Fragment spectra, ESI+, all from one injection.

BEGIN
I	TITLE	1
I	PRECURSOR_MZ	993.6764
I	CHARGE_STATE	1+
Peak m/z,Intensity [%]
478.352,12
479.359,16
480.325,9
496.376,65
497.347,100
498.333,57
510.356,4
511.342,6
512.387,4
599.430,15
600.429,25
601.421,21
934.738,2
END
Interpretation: Ion formula probably C48H101N2O14P2+. The selected precursor is its M+2 isotope peak. Elutes at 455 s.

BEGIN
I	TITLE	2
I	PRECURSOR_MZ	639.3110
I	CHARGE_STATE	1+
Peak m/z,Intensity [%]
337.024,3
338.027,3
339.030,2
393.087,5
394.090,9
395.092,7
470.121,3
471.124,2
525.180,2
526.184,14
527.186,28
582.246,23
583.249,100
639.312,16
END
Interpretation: Neutral losses: C4H8 to 583.249. Formula candidates: C31H47N2O12+, score 0.18. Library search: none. Elutes at 476 s.

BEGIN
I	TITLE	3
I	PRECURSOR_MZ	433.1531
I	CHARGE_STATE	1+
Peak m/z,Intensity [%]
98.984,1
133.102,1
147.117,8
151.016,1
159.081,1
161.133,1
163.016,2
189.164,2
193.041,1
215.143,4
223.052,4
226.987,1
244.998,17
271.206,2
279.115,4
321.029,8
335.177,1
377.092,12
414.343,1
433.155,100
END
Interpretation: Neutral losses: C4H8 to 377.092. Small ions: 161.133 C12H17+, 147.117 C11H15+. Formula candidates: C24H27NaO4P+, score 0.24. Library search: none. Elutes at 458 s.

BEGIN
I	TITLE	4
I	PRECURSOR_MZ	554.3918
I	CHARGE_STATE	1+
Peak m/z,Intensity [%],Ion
100.110,11,
104.107,53,C5H14NO+
119.876,13,
122.898,14,
141.180,12,
184.074,24,C5H15NO4P+
239.127,15,C11H17N3O3+•
255.232,100,C16H31O2+
282.707,12,
328.213,15,
388.998,12,
391.854,13,
494.318,16,
495.268,25,
495.330,35,
496.333,30,
END
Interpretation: Ion formula probably C26H57N3O7P+. A better scan would help confirm this. Elutes at 462 s.

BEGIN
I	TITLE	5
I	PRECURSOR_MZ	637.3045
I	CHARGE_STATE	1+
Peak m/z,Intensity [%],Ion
337.024,7,C11H15O8P2+
393.087,16,C15H23O8P2+
469.118,4,
525.181,37,C25H35O8P2+ loss of C8H16
581.243,100,C29H43O8P2+ loss of C4H8
637.307,14,precursor
END
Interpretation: Ion formula probably C33H51O8P2+. This ion alone may not settle the call. Elutes at 474 s.

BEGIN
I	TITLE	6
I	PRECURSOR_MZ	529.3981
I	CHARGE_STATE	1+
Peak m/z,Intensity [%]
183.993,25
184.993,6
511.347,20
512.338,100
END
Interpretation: Ion formula probably C32H53N2O4+. A better scan would help confirm this. Much of the strong signal is not assigned to this ion. Elutes at 471 s.

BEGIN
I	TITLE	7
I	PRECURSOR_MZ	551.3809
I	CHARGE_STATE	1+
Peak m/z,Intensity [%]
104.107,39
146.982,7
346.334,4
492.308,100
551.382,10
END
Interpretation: Neutral losses: C3H9N to 492.308. Small ions: 104.107 C5H14NO+. Often a marker: 104.107 (choline); isomers are possible. No formula scored well. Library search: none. Elutes at 463 s.

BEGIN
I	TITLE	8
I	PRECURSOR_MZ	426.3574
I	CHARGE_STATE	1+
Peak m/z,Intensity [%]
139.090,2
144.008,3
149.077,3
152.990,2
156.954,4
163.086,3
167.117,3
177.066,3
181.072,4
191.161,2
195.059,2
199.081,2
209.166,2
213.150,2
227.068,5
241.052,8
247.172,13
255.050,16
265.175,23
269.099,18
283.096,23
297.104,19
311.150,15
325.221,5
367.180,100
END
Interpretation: Ion formula C25H48NO4+; adduct and structure open. A better scan would help confirm this. Much of the strong signal is not assigned to this ion. Elutes at 451 s.

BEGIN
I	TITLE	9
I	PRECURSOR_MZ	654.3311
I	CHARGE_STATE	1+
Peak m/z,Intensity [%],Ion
184.073,11,C5H15NO4P+
206.765,3,
303.334,3,
303.840,3,
369.180,15,
393.088,7,C15H23O8P2+
431.339,3,
435.868,3,
438.496,3,
456.120,3,
469.076,4,
511.072,3,
525.183,22,C25H35O8P2+ loss of C8H19N
542.218,4,
581.243,100,C29H43O8P2+ loss of C4H11N
598.270,18,C29H46NO8P2+ loss of C4H8
616.836,4,
637.307,44,C33H51O8P2+ loss of NH3
649.990,3,
654.332,22,precursor
END
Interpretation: Ion formula probably C33H54NO8P2+. Elutes at 474 s.
Structure candidates for C33H50O8P2 [M+NH4]+, most likely first: CC(C)(C)c1ccc(OP2(=O)OCC3(CO2)COP(=O)(Oc2ccc(C(C)(C)C)cc2C(C)(C)C)OC3)c(C(C)(C)C)c1 (0.33); other (0.67)

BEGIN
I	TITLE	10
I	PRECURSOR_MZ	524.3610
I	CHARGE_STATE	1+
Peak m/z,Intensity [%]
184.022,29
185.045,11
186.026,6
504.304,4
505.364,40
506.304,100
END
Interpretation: Ion formula C26H53NO7P+; adduct and structure open. The selected precursor is its M+2 isotope peak. Elutes at 467 s.

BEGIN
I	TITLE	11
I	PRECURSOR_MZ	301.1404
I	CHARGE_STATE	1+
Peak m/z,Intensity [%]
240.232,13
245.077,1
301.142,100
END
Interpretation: Ion formula C16H22NaO4+; adduct and structure open. This ion alone may not settle the call. Elutes at 442 s.

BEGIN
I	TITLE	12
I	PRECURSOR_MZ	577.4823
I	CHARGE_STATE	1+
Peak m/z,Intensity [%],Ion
95.085,14,C7H11+
97.101,11,C7H13+
105.070,13,C8H9+
107.086,9,C8H11+
109.101,11,C8H13+
111.117,8,C8H15+
119.086,11,C9H11+
121.101,25,C9H13+
123.117,33,C9H15+
133.101,7,C10H13+
135.117,5,C10H15+
137.133,9,C10H17+
139.112,18,C9H15O+
147.117,100,C11H15+
161.133,6,C12H17+
165.128,72,C11H17O+
175.148,6,C13H19+
183.138,7,C11H19O2+
185.117,7,C10H17O3+
245.227,11,C18H29+
263.237,13,C18H31O+
279.232,15,C18H31O2+
433.368,6,C28H49O3+ loss of C8H16O2
523.451,10,C36H59O2+ loss of 3 H2O
541.461,37,C36H61O3+ loss of 2 H2O
558.461,7,
559.472,56,C36H63O4+ loss of H2O
577.483,88,precursor
END
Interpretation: Ion formula probably C36H65O5+. A better scan would help confirm this. Elutes at 446 s.

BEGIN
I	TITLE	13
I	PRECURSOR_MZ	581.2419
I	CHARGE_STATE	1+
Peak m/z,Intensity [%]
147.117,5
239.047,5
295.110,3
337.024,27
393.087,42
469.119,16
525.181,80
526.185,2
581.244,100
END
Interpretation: Neutral losses: C4H8 to 525.181. Small ions: 147.117 C11H15+. Formula candidates: C29H43O8P2+, score 0.14. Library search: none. Elutes at 478 s.

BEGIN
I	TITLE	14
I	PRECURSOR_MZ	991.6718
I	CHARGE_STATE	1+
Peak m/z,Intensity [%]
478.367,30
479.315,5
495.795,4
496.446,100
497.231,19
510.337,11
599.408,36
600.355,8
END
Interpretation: Ion formula C48H101N2O14P2+; adduct and structure open. A better scan would help confirm this. Elutes at 452 s.

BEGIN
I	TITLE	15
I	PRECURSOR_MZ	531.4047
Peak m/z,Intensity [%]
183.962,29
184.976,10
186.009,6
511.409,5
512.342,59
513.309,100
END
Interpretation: Ion formula probably C33H55O5+. A better scan would help confirm this. Much of the strong signal is not assigned to this ion. Elutes at 465 s.

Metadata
Organism: Homo sapiens
MS platform: LTQ Velos ETD
Sample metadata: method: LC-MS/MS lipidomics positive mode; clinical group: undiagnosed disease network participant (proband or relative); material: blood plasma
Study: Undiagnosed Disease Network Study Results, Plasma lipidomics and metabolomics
